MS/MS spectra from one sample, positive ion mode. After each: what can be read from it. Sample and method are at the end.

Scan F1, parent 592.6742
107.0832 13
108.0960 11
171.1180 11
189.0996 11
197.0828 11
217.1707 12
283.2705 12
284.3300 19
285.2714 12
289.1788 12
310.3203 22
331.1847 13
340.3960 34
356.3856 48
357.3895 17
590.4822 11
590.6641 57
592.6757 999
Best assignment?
Ion formula probably C41H86N+. Retention 8.8 min.

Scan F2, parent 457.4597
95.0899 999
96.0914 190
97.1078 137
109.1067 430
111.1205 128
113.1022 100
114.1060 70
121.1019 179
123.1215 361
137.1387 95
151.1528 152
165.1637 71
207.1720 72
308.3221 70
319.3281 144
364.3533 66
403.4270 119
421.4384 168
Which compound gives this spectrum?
C29H61O3+; most likely C29H60O3 as [M+H]+. No structure assigned. Much of the strong signal is not assigned to this ion. Retention 8.9 min.

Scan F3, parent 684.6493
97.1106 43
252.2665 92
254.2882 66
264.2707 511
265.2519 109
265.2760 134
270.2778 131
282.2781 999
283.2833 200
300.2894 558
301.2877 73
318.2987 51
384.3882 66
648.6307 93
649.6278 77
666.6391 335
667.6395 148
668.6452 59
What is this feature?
Ion formula probably C42H86NO5+. A better scan would help confirm this. Retention 9.1 min.

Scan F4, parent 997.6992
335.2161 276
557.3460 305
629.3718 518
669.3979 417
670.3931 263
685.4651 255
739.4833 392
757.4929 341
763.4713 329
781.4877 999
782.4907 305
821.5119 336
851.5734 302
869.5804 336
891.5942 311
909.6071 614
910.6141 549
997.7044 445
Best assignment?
Ion formula probably C61H99NaO7P+. Another ion of the same compound would help confirm this. Retention 9.2 min.

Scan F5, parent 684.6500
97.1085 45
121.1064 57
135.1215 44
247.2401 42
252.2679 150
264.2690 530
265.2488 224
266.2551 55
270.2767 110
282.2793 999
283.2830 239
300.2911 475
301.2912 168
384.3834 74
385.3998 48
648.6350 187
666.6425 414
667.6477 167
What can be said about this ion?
A weak lead: Cer 42:0;O4, C42H85NO5, [M+H]+. Retention 9.2 min.
Assigned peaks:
- 666.6425 C42H84NO4+
- 648.6350 C42H82NO3+
- 384.3834 C24H50NO2+
- 301.2912 C22H37+
- 300.2911 C18H38NO2+
- 282.2793 C18H36NO+
- 264.2690 C18H34N+

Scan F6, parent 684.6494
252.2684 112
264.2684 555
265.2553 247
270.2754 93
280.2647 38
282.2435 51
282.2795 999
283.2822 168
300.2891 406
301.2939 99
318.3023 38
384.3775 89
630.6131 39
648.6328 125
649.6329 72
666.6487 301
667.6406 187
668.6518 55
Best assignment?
C42H86NO5+; most likely C42H85NO5 as [M+H]+. No structure assigned. A better scan would help confirm this. Retention 9.2 min.
Assigned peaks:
- 648.6328 C42H82NO3+
- 282.2795 C18H36NO+
- 282.2435 C17H32NO2+
- 265.2553 C18H33O+
- 264.2684 C18H34N+
- 252.2684 C17H34N+

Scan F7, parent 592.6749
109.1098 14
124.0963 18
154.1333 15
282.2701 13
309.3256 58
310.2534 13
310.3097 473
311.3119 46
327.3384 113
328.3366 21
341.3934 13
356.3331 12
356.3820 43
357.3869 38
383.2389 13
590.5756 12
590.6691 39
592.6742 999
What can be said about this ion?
Ion formula probably C41H86N+. Retention 9.4 min.

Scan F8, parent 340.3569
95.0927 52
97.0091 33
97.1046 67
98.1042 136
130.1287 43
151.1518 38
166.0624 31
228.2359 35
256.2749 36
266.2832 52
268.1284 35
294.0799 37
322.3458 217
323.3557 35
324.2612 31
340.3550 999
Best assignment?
Ion formula probably C22H46NO+. A better scan would help confirm this. Retention 9.4 min.

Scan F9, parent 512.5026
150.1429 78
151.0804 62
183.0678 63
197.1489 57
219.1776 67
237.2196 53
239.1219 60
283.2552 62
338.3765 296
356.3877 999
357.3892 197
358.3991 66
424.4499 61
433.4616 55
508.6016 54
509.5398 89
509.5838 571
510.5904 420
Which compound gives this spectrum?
Ion formula probably C32H66NO3+. A better scan would help confirm this. Retention 9.4 min.

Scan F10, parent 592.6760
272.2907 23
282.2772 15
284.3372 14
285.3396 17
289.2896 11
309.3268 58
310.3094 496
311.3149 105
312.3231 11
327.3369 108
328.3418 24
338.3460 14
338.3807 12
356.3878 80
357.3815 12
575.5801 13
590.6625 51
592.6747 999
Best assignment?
Ion formula probably C41H86N+. Retention 9.4 min.

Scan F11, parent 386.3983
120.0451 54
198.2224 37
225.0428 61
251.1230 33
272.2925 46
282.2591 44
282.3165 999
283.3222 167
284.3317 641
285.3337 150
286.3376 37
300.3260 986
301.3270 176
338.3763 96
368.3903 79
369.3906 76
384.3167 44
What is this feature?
C24H52NO2+; most likely C24H51NO2 as [M+H]+. No structure assigned. Retention 9.4 min.
Assigned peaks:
- 368.3903 C24H50NO+
- 300.3260 C19H42NO+
- 284.3317 C19H42N+
- 282.3165 C19H40N+

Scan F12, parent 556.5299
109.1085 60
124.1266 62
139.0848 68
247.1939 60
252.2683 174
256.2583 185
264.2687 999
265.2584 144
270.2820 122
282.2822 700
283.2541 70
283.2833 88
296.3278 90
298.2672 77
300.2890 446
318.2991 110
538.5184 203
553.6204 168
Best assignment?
Likely the lipid Cer 34:0;O3 (C34H69NO4, [M+H]+). Retention 9.5 min.
Assigned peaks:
- 282.2822 C18H36NO+
- 270.2820 C17H36NO+
- 264.2687 C18H34N+
- 252.2683 C17H34N+

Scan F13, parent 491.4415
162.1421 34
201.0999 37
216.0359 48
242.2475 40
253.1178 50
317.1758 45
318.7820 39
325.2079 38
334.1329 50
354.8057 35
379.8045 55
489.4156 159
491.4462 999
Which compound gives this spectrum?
Ion formula probably C30H60NaO3+. A better scan would help confirm this. Retention 9.6 min.

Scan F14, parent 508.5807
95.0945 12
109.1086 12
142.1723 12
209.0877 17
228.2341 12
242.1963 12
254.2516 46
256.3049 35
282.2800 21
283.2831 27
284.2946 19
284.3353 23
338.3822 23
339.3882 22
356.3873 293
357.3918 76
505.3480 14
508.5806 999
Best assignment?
Ion formula probably C35H74N+. A better scan would help confirm this. Retention 9.6 min.

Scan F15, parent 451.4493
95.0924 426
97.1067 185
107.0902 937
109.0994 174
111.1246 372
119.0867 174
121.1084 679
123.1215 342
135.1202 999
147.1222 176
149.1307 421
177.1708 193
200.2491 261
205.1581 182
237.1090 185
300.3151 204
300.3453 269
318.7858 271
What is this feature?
Ion formula probably C30H59O2+. Much of the strong signal is not assigned to this ion. Retention 9.6 min.

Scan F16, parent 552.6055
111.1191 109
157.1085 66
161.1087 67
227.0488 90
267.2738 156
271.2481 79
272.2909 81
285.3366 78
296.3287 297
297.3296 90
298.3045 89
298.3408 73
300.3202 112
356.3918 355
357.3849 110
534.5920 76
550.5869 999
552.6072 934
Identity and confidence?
Ion formula C37H78NO+; adduct and structure open. A better scan would help confirm this. Retention 9.8 min.

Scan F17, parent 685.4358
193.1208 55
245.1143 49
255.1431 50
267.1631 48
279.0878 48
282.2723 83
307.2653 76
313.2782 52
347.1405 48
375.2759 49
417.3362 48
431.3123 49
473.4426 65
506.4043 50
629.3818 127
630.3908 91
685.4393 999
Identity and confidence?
Ion formula C42H63NaO4P+; adduct and structure open. Another ion of the same compound would help confirm this. Retention 9.9 min.

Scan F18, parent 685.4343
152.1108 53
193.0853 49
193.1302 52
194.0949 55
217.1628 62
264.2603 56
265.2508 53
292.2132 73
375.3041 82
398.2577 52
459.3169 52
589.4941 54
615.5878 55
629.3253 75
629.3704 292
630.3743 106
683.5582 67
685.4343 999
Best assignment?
Ion formula C42H63NaO4P+; adduct and structure open. Another ion of the same compound would help confirm this. Retention 9.9 min.

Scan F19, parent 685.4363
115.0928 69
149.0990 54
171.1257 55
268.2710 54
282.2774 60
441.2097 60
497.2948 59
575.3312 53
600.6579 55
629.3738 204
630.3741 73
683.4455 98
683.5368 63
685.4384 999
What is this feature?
Ion formula probably C42H63NaO4P+. Another ion of the same compound would help confirm this. Retention 9.9 min.

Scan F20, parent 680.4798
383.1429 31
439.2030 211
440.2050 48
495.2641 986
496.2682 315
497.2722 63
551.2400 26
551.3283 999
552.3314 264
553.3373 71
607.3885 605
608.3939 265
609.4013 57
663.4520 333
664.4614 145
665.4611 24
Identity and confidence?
[M+NH4]+ of C42H63O4P, probably Tris(2,4-di-tert-butylphenyl)phosphate, CC(C)(C)c1ccc(OP(=O)(Oc2ccc(C(C)(C)C)cc2C(C)(C)C)Oc2ccc(C(C)(C)C)cc2C(C)(C)C)c(C(C)(C)C)c1. Retention 10.2 min.

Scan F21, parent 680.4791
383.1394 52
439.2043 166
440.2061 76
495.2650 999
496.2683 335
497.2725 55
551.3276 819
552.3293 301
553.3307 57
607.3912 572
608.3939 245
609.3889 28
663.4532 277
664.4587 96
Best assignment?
Ion formula probably C42H67NO4P+. Retention 10.2 min.
Assigned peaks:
- 663.4532 C42H64O4P+
- 607.3912 C38H56O4P+
- 551.3276 C34H48O4P+
- 439.2043 C26H32O4P+

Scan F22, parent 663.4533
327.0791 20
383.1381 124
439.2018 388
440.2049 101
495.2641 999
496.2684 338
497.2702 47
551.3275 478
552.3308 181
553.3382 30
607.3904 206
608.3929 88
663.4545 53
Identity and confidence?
Ion formula probably C42H64O4P+. Another ion of the same compound would help confirm this. Retention 10.3 min.

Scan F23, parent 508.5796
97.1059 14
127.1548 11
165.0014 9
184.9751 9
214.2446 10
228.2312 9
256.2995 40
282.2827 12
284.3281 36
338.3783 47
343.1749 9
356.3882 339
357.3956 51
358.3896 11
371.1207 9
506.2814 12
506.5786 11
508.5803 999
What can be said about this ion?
Ion formula probably C35H74N+. A better scan would help confirm this. Retention 10.3 min.

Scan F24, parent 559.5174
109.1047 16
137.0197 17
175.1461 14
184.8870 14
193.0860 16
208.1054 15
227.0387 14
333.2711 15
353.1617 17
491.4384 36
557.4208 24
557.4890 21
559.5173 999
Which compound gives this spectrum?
Ion formula C34H68N2NaO2+; adduct and structure open. Another ion of the same compound would help confirm this. Retention 10.4 min.

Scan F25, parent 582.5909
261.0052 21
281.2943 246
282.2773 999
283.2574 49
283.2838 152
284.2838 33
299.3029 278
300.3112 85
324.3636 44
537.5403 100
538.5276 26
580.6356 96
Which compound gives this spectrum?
Ion formula probably C36H76N3O2+. A better scan would help confirm this. Retention 10.4 min.

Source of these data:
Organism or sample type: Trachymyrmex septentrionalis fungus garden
Instrument: maXis
Time: day 2
Material: fungus garden
Extract: dichloromethane:methanol 2:1
Treatment: Trichoderma sp. JKS1884
Data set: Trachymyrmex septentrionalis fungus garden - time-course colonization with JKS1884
